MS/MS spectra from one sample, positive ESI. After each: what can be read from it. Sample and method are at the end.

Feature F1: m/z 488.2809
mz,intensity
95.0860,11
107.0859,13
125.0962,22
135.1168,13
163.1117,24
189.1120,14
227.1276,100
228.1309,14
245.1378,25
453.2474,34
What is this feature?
Small ions: 163.1117 C11H15O+, 135.1168 C10H15+, 107.0859 C8H11+, 95.0860 C7H11+. No formula scored well. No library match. tR 270 s.

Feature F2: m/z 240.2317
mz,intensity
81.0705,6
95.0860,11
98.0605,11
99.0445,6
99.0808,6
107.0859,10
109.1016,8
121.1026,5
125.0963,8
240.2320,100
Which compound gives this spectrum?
Best ion formula, uncertain: C15H30NO+. Possibly formed in the source. tR 271 s.
Peak formulas, by exact mass: 240.2320 = C15H30NO+ (precursor) | 109.1016 = C8H13+ (loss of C7H17NO) | 107.0859 = C8H11+ (loss of C7H19NO) | 99.0808 = C6H11O+ (loss of C9H19N) | 98.0605 = C5H8NO+ (loss of C10H22) | 95.0860 = C7H11+ (loss of C8H19NO) | 81.0705 = C6H9+ (loss of C9H21NO)

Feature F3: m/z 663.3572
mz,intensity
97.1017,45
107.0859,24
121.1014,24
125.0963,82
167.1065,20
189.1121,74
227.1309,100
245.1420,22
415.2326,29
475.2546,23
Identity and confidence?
C32H55O14+; most likely C32H54O14 as [M+H]+. No structure assigned. tR 271 s.
Peak formulas, by exact mass: 475.2546 = C23H39O10+ (loss of C9H16O4) | 415.2326 = C21H35O8+ | 189.1121 = C9H17O4+ | 167.1065 = C10H15O2+ | 121.1014 = C9H13+ | 107.0859 = C8H11+ | 97.1017 = C7H13+

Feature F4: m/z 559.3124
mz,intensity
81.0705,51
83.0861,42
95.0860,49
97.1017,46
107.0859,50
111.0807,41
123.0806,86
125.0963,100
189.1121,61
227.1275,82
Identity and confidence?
Tentative formulas, best first: C28H47O11+ (score 0.77, explains 91%); C29H43N4O7+ (score 0.15, explains 100%). Under C28H47O11+: assigned ions: 227.1275 C12H19O4+, 189.1121 C9H17O4+, 111.0807 C7H11O+, 107.0859 C8H11+, 97.1017 C7H13+, 95.0860 C7H11+, 83.0861 C6H11+, 81.0705 C6H9+. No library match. tR 272 s.

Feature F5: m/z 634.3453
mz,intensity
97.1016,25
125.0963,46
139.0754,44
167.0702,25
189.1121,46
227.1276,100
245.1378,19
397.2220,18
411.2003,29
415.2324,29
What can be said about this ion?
Best ion formula, uncertain: C30H52NO13+. tR 272 s.
Peak formulas, by exact mass: 415.2324 = C21H35O8+ | 411.2003 = C21H31O8+ | 397.2220 = C21H33O7+ | 245.1378 = C12H21O5+ | 227.1276 = C12H19O4+ | 189.1121 = C9H17O4+ | 167.0702 = C9H11O3+ | 139.0754 = C8H11O2+ | 97.1016 = C7H13+

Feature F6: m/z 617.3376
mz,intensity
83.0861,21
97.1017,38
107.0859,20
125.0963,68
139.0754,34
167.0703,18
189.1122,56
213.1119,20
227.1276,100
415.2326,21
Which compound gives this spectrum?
Small ions: 107.0859 C8H11+, 97.1017 C7H13+, 83.0861 C6H11+. No formula scored well. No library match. tR 272 s.

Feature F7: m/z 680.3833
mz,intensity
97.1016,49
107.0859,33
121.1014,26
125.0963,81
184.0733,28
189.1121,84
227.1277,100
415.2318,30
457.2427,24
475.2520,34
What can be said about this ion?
Best ion formula, uncertain: C32H58NO14+. tR 272 s.
Peak formulas, by exact mass: 457.2427 = C23H37O9+ | 415.2318 = C21H35O8+ | 227.1277 = C12H19O4+ | 189.1121 = C9H17O4+ | 184.0733 = C9H12O4+• | 121.1014 = C9H13+ | 107.0859 = C8H11+ | 97.1016 = C7H13+

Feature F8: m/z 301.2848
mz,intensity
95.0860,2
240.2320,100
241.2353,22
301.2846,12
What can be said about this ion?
[M+H]+ of C17H36N2O2; probably lauramidopropyl dimethylamine oxide, CCCCCCCCCCCC(=O)NCCC[N+](C)(C)[O-] or a near isomer. Class: Fatty Acyls. tR 272 s.
Ranked candidates for C17H36N2O2 [M+H]+: lauramidopropyl dimethylamine oxide, CCCCCCCCCCCC(=O)NCCC[N+](C)(C)[O-]: 0.76 | something else: 0.24
Peak formulas, by exact mass: 301.2846 = C17H37N2O2+ (precursor) | 240.2320 = C15H30NO+ (loss of C2H7NO)

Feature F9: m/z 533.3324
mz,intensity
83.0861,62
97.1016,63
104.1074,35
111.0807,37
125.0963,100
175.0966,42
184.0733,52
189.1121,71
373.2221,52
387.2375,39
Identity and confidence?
Small ions: 111.0807 C7H11O+, 104.1074 C5H14NO+, 97.1016 C7H13+, 83.0861 C6H11+. Commonly read as 104.1074 (choline), though other structures fit. No formula scored well. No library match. tR 273 s.

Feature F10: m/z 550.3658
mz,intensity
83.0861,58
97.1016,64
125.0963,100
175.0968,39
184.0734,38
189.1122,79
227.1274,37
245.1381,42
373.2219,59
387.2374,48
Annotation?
Small ions: 97.1016 C7H13+, 83.0861 C6H11+. No formula scored well. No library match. tR 273 s.

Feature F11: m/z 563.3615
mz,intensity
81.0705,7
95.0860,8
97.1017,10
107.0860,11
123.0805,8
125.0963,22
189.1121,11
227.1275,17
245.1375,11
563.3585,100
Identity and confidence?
Small ions: 107.0860 C8H11+, 97.1017 C7H13+, 95.0860 C7H11+, 81.0705 C6H9+. No formula scored well. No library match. tR 273 s.

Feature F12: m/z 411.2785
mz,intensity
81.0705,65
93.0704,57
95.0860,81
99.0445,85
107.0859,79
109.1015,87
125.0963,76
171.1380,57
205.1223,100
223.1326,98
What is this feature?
Small ions: 171.1380 C10H19O2+, 109.1015 C8H13+, 107.0859 C8H11+, 99.0445 C5H7O2+, 95.0860 C7H11+, 93.0704 C7H9+, 81.0705 C6H9+. No formula scored well. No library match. tR 275 s.

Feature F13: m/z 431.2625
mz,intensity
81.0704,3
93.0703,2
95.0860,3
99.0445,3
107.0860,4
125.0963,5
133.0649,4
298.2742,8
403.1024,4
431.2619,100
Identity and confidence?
Small ions: 107.0860 C8H11+, 99.0445 C5H7O2+, 95.0860 C7H11+, 93.0703 C7H9+, 81.0704 C6H9+. No formula scored well. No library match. tR 275 s.

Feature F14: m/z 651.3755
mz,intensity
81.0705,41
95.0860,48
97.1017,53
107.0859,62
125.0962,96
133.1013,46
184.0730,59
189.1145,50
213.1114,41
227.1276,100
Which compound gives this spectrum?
Small ions: 133.1013 C10H13+, 107.0859 C8H11+, 97.1017 C7H13+, 95.0860 C7H11+, 81.0705 C6H9+. No formula scored well. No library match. tR 275 s.

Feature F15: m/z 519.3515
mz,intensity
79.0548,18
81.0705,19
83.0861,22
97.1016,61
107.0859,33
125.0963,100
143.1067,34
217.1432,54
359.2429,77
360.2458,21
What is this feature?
Best ion formula, uncertain: C27H51O9+. tR 276 s.
Peak formulas, by exact mass: 359.2429 = C19H35O6+ (loss of C8H16O3) | 217.1432 = C11H21O4+ | 143.1067 = C8H15O2+ | 107.0859 = C8H11+ | 97.1016 = C7H13+ | 83.0861 = C6H11+ | 81.0705 = C6H9+ | 79.0548 = C6H7+

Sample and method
Organism: Homo sapiens
Acquired on: Q Exactive
Preparation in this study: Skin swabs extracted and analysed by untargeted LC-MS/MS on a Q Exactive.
This injection: material: skin swab
Project: MS Person Group 2
